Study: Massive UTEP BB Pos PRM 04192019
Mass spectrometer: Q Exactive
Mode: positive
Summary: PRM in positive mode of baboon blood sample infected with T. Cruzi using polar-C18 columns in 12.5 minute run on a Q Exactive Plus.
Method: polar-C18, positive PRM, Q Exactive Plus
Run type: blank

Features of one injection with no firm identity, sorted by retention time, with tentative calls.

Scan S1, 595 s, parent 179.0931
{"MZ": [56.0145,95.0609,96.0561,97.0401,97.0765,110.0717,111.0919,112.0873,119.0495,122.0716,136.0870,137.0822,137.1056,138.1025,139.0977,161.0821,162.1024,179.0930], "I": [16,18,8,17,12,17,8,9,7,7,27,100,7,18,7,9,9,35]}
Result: C8H11N4O+; most likely C8H10N4O as [M+H]+. No structure assigned. Estimated probability 0.83.
Peak assignments: 179.0930: C8H11N4O+ precursor | 161.0821: C8H9N4+ loss of H2O | 137.0822: C6H9N4+ loss of C2H2O | 136.0870: C7H10N3+ loss of HNCO | 122.0716: C6H8N3+ loss of C2H3NO | 112.0873: C5H10N3+ loss of C3HNO | 111.0919: C6H11N2+ loss of C2N2O | 110.0717: C5H8N3+ loss of C3H3NO | 97.0765: C5H9N2+ loss of C3H2N2O | 97.0401: C4H5N2O+ loss of C4H6N2 | 96.0561: C4H6N3+ loss of C4H5NO | 95.0609: C5H7N2+ loss of C3H4N2O

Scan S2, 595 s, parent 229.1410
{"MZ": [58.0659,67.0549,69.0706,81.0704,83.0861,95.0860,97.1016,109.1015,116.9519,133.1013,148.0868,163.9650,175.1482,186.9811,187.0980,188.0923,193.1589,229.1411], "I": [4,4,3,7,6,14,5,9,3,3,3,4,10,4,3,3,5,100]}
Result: Fragments with one fitting formula: 148.0868 C8H10N3+. Formula: undetermined. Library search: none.

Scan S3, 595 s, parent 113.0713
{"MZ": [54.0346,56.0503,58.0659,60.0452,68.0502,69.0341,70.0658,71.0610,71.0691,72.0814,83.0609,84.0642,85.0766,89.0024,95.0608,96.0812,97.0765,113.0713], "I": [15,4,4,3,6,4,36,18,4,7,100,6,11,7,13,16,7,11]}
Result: C5H9N2O+; most likely C5H8N2O as [M+H]+. No structure assigned. Estimated probability 0.77.
Peak assignments: 113.0713: C5H9N2O+ precursor | 95.0608: C5H7N2+ loss of H2O | 85.0766: C4H9N2+ loss of CO | 83.0609: C4H7N2+ loss of CH2O | 71.0610: C3H7N2+ loss of C2H2O | 70.0658: C4H8N+ loss of HNCO | 69.0341: C4H5O+ loss of CH4N2 | 68.0502: C4H6N+ loss of CH3NO | 58.0659: C3H8N+ loss of C2HNO | 54.0346: C3H4N+ loss of C2H5NO

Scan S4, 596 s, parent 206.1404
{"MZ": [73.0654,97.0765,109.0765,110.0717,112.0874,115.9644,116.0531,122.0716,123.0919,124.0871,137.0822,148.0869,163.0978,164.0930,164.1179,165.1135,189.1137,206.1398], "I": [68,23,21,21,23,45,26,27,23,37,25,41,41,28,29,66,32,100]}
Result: Best ion formula, uncertain: C10H16N5+. Estimated probability 0.68.
Peak assignments: 206.1398: C10H16N5+ precursor | 189.1137: C10H13N4+ loss of NH3 | 165.1135: C8H13N4+ loss of C2H3N | 164.1179: C9H14N3+ loss of CH2N2 | 164.0930: C7H10N5+ loss of C3H6 | 163.0978: C8H11N4+ loss of C2H5N | 148.0869: C8H10N3+ loss of C2H6N2 | 137.0822: C6H9N4+ loss of C4H7N | 124.0871: C6H10N3+ loss of C4H6N2 | 123.0919: C7H11N2+ loss of C3H5N3 | 122.0716: C6H8N3+ loss of C4H8N2 | 112.0874: C5H10N3+ loss of C5H6N2 | 110.0717: C5H8N3+ loss of C5H8N2 | 109.0765: C6H9N2+ loss of C4H7N3 | 97.0765: C5H9N2+

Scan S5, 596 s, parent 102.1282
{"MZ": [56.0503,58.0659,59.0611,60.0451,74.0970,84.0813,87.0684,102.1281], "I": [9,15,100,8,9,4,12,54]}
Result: The ion is C6H16N+. This scan alone may not settle the call.

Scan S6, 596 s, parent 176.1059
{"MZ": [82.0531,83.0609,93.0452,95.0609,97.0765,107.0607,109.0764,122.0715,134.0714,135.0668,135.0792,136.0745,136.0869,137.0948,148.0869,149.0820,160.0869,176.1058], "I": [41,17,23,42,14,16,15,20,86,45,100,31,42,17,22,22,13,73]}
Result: Fragments with one fitting formula: 160.0869 C9H10N3+, 148.0869 C8H10N3+, 136.0869 C7H10N3+, 134.0714 C7H8N3+, 122.0715 C6H8N3+, 109.0764 C6H9N2+, 107.0607 C6H7N2+. Formula: undetermined. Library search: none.

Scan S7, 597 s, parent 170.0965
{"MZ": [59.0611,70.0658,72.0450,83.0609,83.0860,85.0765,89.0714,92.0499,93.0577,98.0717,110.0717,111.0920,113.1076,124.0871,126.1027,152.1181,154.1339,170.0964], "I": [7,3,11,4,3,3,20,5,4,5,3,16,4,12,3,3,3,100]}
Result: Best ion formula, uncertain: C12H12N+.

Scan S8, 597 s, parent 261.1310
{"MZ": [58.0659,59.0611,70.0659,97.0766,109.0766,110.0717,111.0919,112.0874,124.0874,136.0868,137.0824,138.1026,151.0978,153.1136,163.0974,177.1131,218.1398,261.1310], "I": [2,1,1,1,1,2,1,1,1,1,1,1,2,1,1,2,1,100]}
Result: Fragments with one fitting formula: 153.1136 C7H13N4+, 138.1026 C7H12N3+, 136.0868 C7H10N3+, 124.0874 C6H10N3+, 111.0919 C6H11N2+, 110.0717 C5H8N3+, 109.0766 C6H9N2+, 97.0766 C5H9N2+, 70.0659 C4H8N+, 59.0611 C2H7N2+, 58.0659 C3H8N+. Commonly read as 110.0717 (histidine immonium), 70.0659 (proline immonium), though other structures fit. Formula: undetermined. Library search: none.

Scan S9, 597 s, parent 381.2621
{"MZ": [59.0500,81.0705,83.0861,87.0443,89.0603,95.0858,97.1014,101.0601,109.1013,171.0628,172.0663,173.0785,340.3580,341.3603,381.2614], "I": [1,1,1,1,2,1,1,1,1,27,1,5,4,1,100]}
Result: Best ion formula, uncertain: C20H38NaO5+. Estimated probability 0.67.
Peak assignments: 381.2614: C20H38NaO5+ precursor | 173.0785: C6H14NaO4+ | 171.0628: C6H12NaO4+ | 101.0601: C5H9O2+ | 87.0443: C4H7O2+ | 59.0500: C3H7O+

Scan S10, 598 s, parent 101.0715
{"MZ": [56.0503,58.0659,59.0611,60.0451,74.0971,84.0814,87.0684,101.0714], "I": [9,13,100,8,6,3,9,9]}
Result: C4H9N2O+; most likely C4H8N2O as [M+H]+. No structure assigned. Estimated probability 0.80.
Peak assignments: 101.0714: C4H9N2O+ precursor | 60.0451: C2H6NO+ loss of C2H3N | 59.0611: C2H7N2+ loss of C2H2O | 58.0659: C3H8N+ loss of HNCO | 56.0503: C3H6N+ loss of CH3NO

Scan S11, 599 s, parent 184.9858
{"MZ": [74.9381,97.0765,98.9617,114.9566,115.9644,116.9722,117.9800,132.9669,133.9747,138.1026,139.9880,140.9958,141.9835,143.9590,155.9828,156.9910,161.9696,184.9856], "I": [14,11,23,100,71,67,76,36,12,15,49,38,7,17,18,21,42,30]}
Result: Likely inorganic or metal-containing ion. Estimated probability 0.80.

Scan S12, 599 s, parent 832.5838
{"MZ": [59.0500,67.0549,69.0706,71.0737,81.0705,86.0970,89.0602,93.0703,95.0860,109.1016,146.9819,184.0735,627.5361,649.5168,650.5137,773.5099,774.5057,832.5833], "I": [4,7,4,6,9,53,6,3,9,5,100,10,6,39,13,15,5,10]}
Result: C46H84NNaO8P+; most likely C46H84NO8P as [M+Na]+. No structure assigned. Estimated probability 0.84.
Peak assignments: 832.5833: C46H84NNaO8P+ precursor | 774.5057: C42H74NNaO8P+ loss of C4H10 | 773.5099: C43H75NaO8P+ loss of C3H9N | 146.9819: C2H5NaO4P+ | 109.1016: C8H13+ | 95.0860: C7H11+ | 86.0970: C5H12N+ | 81.0705: C6H9+ | 67.0549: C5H7+

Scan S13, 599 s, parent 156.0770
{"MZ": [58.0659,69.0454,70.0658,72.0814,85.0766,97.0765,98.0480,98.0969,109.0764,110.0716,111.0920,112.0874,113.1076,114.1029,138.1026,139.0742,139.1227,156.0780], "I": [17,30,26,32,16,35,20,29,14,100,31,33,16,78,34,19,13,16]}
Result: [M+H]+ of C6H9N3O2; best candidate, uncertain: histidine, NC(Cc1c[nH]cn1)C(=O)O. Estimated probability 0.61.
Structure candidates for C6H9N3O2 [M+H]+, most likely first: histidine, NC(Cc1c[nH]cn1)C(=O)O (0.61) | other (0.39)
Peak assignments: 156.0780: C6H10N3O2+ precursor | 139.0742: C6H9N3O+• | 112.0874: C5H10N3+ loss of CO2 | 110.0716: C5H8N3+ loss of CH2O2 | 97.0765: C5H9N2+ loss of CHNO2 | 85.0766: C4H9N2+ loss of C2HNO2 | 72.0814: C4H10N+ loss of C2N2O2 | 70.0658: C4H8N+ loss of C2H2N2O2 | 69.0454: C3H5N2+ loss of C3H5NO2 | 58.0659: C3H8N+ loss of C3H2N2O2

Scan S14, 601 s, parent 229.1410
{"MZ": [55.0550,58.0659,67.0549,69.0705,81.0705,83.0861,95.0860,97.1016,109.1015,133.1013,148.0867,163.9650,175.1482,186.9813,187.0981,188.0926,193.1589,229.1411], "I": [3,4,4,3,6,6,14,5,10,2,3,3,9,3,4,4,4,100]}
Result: Fragments with one fitting formula: 148.0867 C8H10N3+. Formula: undetermined. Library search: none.

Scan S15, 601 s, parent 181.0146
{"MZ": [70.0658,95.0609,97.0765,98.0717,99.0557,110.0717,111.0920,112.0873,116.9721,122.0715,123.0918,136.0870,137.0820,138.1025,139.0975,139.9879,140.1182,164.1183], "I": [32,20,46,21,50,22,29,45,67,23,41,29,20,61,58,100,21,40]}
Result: Reads as nickel adduct ion (NiC6H9N3+). This scan alone may not settle the call. Estimated probability 0.71.
